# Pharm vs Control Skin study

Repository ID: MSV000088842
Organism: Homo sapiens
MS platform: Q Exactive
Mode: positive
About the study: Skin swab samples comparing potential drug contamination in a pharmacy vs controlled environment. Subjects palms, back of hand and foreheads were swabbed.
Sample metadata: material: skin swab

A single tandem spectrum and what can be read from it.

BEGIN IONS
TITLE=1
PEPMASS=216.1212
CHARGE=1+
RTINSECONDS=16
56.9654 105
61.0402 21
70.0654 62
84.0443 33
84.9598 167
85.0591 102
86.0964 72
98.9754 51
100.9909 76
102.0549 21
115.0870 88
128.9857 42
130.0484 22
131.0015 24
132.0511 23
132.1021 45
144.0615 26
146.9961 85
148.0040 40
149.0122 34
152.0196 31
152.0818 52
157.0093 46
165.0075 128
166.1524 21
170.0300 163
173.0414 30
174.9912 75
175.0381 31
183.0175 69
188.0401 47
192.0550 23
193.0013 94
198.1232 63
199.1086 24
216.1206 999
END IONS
Low-mass fragments fit 132.1021 C6H14NO2+, 102.0549 C4H8NO2+, 86.0964 C5H12N+, 84.0443 C4H6NO+. Possible markers: 86.0964 (leucine or isoleucine immonium), 84.0443 (glutamate or glutamine fragment).
